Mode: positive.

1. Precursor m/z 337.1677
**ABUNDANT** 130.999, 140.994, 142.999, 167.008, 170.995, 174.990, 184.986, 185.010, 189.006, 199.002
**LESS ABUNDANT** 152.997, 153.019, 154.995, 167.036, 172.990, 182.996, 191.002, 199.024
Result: Likely metal adduct ion. Elutes at 395 s.

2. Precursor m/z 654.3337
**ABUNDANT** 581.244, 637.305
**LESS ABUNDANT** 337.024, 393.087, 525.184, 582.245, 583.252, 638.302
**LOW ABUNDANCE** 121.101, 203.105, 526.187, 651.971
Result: Tentative composition C33H54NO8P2+. This spectrum alone may not be enough to confirm it. Elutes at 412 s.
Fragment ions: 121.101 C9H13+; 337.024 C11H15O8P2+; 393.087 C15H23O8P2+; 581.244 C29H43O8P2+ loss of C4H11N; 637.305 C33H51O8P2+ loss of NH3; 638.302 C32H50NO8P2+ loss of CH4

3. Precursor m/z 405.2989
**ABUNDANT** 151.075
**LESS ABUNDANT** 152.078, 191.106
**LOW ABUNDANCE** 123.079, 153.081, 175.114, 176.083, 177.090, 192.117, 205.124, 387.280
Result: Tentative composition C25H41O4+. This ion alone may not settle the call. Elutes at 363 s.
Fragment ions: 151.075 C9H11O2+

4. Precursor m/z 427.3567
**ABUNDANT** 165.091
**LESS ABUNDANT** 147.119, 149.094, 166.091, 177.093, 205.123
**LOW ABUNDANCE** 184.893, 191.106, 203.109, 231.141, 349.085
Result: C29H47O2+; most likely C29H46O2 as [M+H]+. No structure assigned. Likely class: Prenol lipids. This scan alone may not settle the call. Elutes at 408 s.
Ranked candidates for C29H46O2 [M+H]+: CC(C)=CCCC(C)=CCCC(C)CCCC1(C)CCc2c(C)c(O)c(C)c(C)c2O1 (12%); other (88%)
Fragment ions: 165.091 C10H13O2+; 191.106 C12H15O2+; 205.123 C13H17O2+

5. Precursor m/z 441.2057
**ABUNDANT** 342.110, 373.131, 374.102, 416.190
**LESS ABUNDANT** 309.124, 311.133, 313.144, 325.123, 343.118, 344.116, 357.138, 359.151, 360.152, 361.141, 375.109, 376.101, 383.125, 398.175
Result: Likely metal adduct ion. Elutes at 369 s.

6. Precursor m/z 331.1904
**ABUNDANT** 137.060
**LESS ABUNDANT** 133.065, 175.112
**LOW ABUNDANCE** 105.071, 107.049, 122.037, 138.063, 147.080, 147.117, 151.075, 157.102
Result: [M+H]+ of C20H26O4, probably dihydroguaiaretic acid, COc1cc(CC(C)C(C)Cc2ccc(O)c(OC)c2)ccc1O. Likely class: Dibenzylbutane lignans. Elutes at 263 s.
Ranked candidates for C20H26O4 [M+H]+: dihydroguaiaretic acid, COc1cc(CC(C)C(C)Cc2ccc(O)c(OC)c2)ccc1O (73%); other (27%)
Fragment ions: 105.071 C8H9+; 133.065 C9H9O+ loss of C11H18O3; 137.060 C8H9O2+ (piece *Cc1ccc(O)c(OC)c1); 147.117 C11H15+ loss of C9H12O4; 175.112 C12H15O+ loss of C8H12O3

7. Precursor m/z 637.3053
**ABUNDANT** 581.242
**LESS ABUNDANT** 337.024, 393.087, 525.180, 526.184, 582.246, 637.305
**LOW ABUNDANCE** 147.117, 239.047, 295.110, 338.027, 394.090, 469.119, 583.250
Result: Tentative composition C33H51O8P2+. Elutes at 410 s.
Ranked candidates for C33H50O8P2 [M+H]+: CC(C)(C)c1ccc(OP2(=O)OCC3(CO2)COP(=O)(Oc2ccc(C(C)(C)C)cc2C(C)(C)C)OC3)c(C(C)(C)C)c1 (47%); other (53%)
Fragment ions: 147.117 C11H15+; 239.047 C11H12O4P+; 337.024 C11H15O8P2+; 393.087 C15H23O8P2+; 469.119 C21H27O8P2+ loss of C12H24; 525.180 C25H35O8P2+ loss of C8H16; 581.242 C29H43O8P2+ loss of C4H8; 637.305 C33H51O8P2+ (precursor)

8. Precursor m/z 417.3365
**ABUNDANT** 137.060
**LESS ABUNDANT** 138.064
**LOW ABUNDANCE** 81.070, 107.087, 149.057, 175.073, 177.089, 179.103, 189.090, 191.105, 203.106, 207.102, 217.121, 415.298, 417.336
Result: The ion is C27H45O3+. This scan alone may not settle the call. Elutes at 338 s.
Fragment ions: 137.060 C8H9O2+; 203.106 C13H15O2+; 207.102 C12H15O3+; 417.336 C27H45O3+ (precursor)

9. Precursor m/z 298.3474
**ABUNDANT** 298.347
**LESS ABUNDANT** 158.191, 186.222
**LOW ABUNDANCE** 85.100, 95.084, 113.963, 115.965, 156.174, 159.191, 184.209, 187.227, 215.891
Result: The ion is C20H44N+. Likely class: Organonitrogen compounds. This scan alone may not settle the call. Elutes at 323 s.
Fragment ions: 85.100 C6H13+; 156.174 C10H22N+ loss of C10H22; 158.191 C10H24N+ loss of C10H20; 186.222 C12H28N+ loss of C8H16; 298.347 C20H44N+ (precursor)

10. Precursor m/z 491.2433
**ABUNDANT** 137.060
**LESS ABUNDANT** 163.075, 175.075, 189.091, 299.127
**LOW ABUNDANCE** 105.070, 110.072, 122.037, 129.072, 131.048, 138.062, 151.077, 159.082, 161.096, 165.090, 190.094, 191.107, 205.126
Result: Tentative composition C30H35O6+. Elutes at 315 s.
Fragment ions: 137.060 C8H9O2+; 161.096 C11H13O+; 163.075 C10H11O2+; 175.075 C11H11O2+; 189.091 C12H13O2+; 191.107 C12H15O2+

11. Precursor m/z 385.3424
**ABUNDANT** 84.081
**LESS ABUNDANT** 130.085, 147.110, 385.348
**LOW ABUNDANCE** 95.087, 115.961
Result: Tentatively Lys-C16:0, CCCCCCCCCCCCCCCC(=O)NC(CCCCN)C(=O)O or a related isomer (C22H44N2O3, [M+H]+). Likely class: Carboxylic acids and derivatives. This scan alone may not settle the call. Elutes at 287 s.
Ranked candidates for C22H44N2O3 [M+H]+: Lys-C16:0, CCCCCCCCCCCCCCCC(=O)NC(CCCCN)C(=O)O (52%); other (48%)
Fragment ions: 84.081 C5H10N+

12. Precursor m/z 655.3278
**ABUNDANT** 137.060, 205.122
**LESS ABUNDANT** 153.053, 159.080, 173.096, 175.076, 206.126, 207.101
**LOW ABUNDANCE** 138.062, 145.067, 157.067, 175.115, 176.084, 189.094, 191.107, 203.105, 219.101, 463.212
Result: Tentative composition C40H47O8+. Elutes at 356 s.
Ranked candidates for C40H46O8 [M+H]+: CCCc1cc(OC)c2c(c1)C(C)C(c1cc(OC)c(O)c(-c3cc(C4Oc5c(OC)cc(CCC)cc5C4C)cc(OC)c3O)c1)O2 (18%); Argenteane, COc1cc(CC(C)C(C)Cc2ccc3c(c2)OCO3)cc(-c2cc(CC(C)C(C)Cc3ccc4c(c3)OCO4)cc(OC)c2O)c1O (6%); other (76%)
Fragment ions: 137.060 C8H9O2+; 159.080 C11H11O+; 173.096 C12H13O+; 175.076 C11H11O2+; 191.107 C12H15O2+; 205.122 C13H17O2+; 207.101 C12H15O3+; 219.101 C13H15O3+; 463.212 C28H31O6+ loss of C12H16O2

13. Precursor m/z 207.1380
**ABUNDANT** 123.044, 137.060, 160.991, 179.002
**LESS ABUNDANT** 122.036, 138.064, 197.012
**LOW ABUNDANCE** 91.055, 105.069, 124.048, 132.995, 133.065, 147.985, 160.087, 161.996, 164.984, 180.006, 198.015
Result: Tentative composition C13H19O2+. This spectrum alone may not be enough to confirm it. Some main peaks are unassigned, so the spectrum may be mixed. Elutes at 263 s.

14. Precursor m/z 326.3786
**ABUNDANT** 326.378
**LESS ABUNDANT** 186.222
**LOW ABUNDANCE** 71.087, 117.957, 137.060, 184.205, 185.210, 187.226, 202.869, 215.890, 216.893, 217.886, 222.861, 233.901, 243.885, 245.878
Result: Tentatively Didecyl-dimethylammonium, CCCCCCCCCC[N+](C)(C)CCCCCCCCCC or a related isomer (C22H48N, [M]+). Likely class: Organonitrogen compounds. Elutes at 372 s.
Ranked candidates for C22H48N [M]+: Didecyl-dimethylammonium, CCCCCCCCCC[N+](C)(C)CCCCCCCCCC (64%); other (36%)
Fragment ions: 71.087 C5H11+; 186.222 C12H28N+ loss of C10H20; 326.378 C22H48N+ (precursor)

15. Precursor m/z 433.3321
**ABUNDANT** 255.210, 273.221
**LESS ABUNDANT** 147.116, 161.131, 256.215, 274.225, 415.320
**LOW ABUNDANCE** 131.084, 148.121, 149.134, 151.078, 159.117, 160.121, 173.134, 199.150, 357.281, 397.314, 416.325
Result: Tentatively Gitogenin, CC1CCC2(OC1)OC1CC3C4CCC5CC(O)C(O)CC5(C)C4CCC3(C)C1C2C or a related isomer (C27H44O4, [M+H]+). This scan alone may not settle the call. Elutes at 326 s.
Ranked candidates for C27H44O4 [M+H]+: Gitogenin, CC1CCC2(OC1)OC1CC3C4CCC5CC(O)C(O)CC5(C)C4CCC3(C)C1C2C (35%); Rockogenin, CC1CCC2(OC1)OC1CC3C4CCC5CC(O)CCC5(C)C4CC(O)C3(C)C1C2C (6%); Chlorogenin, CC1CCC2(OC1)OC1CC3C4CC(O)C5CC(O)CCC5(C)C4CCC3(C)C1C2C (5%); 5beta-spirostan-1beta,3alpha-diol, CC1CCC2(OC1)OC1CC3C4CCC5CC(O)CC(O)C5(C)C4CCC3(C)C1C2C (4%); other (50%)
Fragment ions: 147.116 C11H15+; 159.117 C12H15+; 255.210 C19H27+ loss of C8H18O4; 273.221 C19H29O+ loss of C8H16O3; 415.320 C27H43O3+ loss of H2O

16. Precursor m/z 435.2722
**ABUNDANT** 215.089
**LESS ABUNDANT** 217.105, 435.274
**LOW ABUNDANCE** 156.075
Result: Tentative composition C23H40NaO6+. Elutes at 289 s.
Ranked candidates for C23H40O6 [M+Na]+: CCCCCCCCCc1ccc(OOCCOCCOCCOCCO)cc1 (23%); other (77%)
Fragment ions: 215.089 C8H16NaO5+; 217.105 C8H18NaO5+; 435.274 C23H40NaO6+ (precursor)

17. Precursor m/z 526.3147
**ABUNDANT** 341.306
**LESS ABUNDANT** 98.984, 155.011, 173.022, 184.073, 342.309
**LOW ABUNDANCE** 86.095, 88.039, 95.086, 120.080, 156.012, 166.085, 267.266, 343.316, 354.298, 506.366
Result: A weak lead: LPS 18:0, C24H48NO9P, [M+H]+. Elutes at 329 s.
Fragment ions: 88.039 C3H6NO2+; 98.984 H4O4P+; 120.080 C8H10N+; 155.011 C3H8O5P+; 173.022 C3H10O6P+; 184.073 C5H15NO4P+; 341.306 C21H41O3+ loss of C3H8NO6P

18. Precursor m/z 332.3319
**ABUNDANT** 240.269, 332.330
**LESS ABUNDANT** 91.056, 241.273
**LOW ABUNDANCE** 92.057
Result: Tentatively Benzyl-dimethyl-tetradecylammonium, CCCCCCCCCCCCCC[N+](C)(C)Cc1ccccc1 or a related isomer (C23H42N, [M]+). Likely class: Benzene and substituted derivatives. This scan alone may not settle the call. Elutes at 343 s.
Ranked candidates: Benzyl-dimethyl-tetradecylammonium, CCCCCCCCCCCCCC[N+](C)(C)Cc1ccccc1 as [M]+ (54%); Piptamine(antibiotic), CCCCCCCCCCCCCCCN(C)Cc1ccccc1 as [M+H]+ (5%); N-benzylhexadecan-1-amine, CCCCCCCCCCCCCCCCNCc1ccccc1 as [M+H]+ (3%); other (38%)
Fragment ions: 240.269 C16H34N+ loss of C7H8; 332.330 C23H42N+ (precursor)

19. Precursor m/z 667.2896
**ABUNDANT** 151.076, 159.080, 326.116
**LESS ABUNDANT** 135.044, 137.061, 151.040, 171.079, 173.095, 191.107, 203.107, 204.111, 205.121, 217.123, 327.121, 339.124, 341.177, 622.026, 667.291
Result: Low-mass fragments fit 151.076 C9H11O2+. No formula scored well. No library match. Elutes at 300 s.

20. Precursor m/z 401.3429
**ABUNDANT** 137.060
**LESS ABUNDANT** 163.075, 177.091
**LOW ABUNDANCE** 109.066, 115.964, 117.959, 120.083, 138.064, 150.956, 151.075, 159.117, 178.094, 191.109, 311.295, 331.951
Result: Tentative composition C27H45O2+. This scan alone may not settle the call. Elutes at 415 s.
Ranked candidates for C27H44O2 [M+H]+: 2,8-dimethyl-2-(4,8,12-trimethyltridecyl)chromen-6-ol, Cc1cc(O)cc2c1OC(C)(CCCC(C)CCCC(C)CCCC(C)C)C=C2 (12%); CC(=CCCC(C)CCCC1(C)CCc2cc(O)cc(C)c2O1)CCCC(C)C (5%); CC(C)=CCCC(C)CCCC(C)CCCC1(C)CCc2cc(O)cc(C)c2O1 (4%); CC(=CCCC1(C)CCc2cc(O)cc(C)c2O1)CCCC(C)CCCC(C)C (3%); other (76%)
Fragment ions: 137.060 C8H9O2+; 151.075 C9H11O2+; 163.075 C10H11O2+; 177.091 C11H13O2+; 311.295 C20H39O2+ loss of C7H6

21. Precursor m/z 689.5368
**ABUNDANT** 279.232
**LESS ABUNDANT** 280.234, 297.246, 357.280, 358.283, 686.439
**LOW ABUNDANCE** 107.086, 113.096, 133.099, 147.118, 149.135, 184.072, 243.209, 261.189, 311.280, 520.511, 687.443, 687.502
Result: Low-mass fragments fit 113.096 C7H13O+, 107.086 C8H11+. No formula scored well. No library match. Elutes at 446 s.

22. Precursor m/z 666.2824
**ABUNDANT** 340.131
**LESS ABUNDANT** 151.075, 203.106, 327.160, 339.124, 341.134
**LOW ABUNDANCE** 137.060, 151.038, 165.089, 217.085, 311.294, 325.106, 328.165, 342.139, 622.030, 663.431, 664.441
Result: Low-mass fragments fit 137.060 C8H9O2+. Ranked ion formulas (unconfirmed): C33H43F3N3O6S+ (86% of fragment height). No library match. Elutes at 345 s.

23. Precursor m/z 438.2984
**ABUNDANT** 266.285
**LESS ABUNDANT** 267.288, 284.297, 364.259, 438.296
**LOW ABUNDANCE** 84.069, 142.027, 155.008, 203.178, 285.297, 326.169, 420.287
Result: Likely the lipid LPE O-16:1 (C21H44NO6P, [M+H]+). This scan alone may not settle the call. Elutes at 302 s.
Fragment ions: 142.027 C2H9NO4P+; 266.285 C18H36N+ loss of C3H9O6P; 420.287 C21H43NO5P+ loss of H2O; 438.296 C21H45NO6P+ (precursor)

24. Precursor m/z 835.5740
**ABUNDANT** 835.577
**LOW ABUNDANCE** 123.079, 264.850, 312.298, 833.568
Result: Tentative composition C42H84NaO14+. This ion alone may not settle the call. Elutes at 451 s.

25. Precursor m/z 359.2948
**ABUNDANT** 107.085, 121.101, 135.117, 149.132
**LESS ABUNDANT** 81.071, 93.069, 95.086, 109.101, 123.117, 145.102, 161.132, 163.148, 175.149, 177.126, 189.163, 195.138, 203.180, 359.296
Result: [M+H-H2O]+ of C24H40O3; best candidate, uncertain: Lithocholic acid, CC(CCC(=O)O)C1CCC2C3CCC4CC(O)CCC4(C)C3CCC12C. Likely class: Steroids and steroid derivatives. Elutes at 318 s.
Ranked candidates for C24H40O3 [M+H-H2O]+: Lithocholic acid, CC(CCC(=O)O)C1CCC2C3CCC4CC(O)CCC4(C)C3CCC12C (60%); CC(CCC(=O)O)C1CCC2C3CCC4CCCC(O)C4(C)C3CCC12C (4%); 7alpha-Hydroxy-5beta-cholan-24-oic Acid, CC(CCC(=O)O)C1CCC2C3C(O)CC4CCCCC4(C)C3CCC12C (3%); other (33%)
Fragment ions: 81.071 C6H9+; 93.069 C7H9+; 95.086 C7H11+; 109.101 C8H13+; 121.101 C9H13+; 123.117 C9H15+; 135.117 C10H15+; 145.102 C11H13+; 149.132 C11H17+; 161.132 C12H17+ loss of C12H22O2; 163.148 C12H19+ loss of C12H20O2; 175.149 C13H19+ loss of C11H20O2; 195.138 C12H19O2+ loss of C12H20; 203.180 C15H23+ loss of C9H16O2; 359.296 C24H39O2+ (precursor)
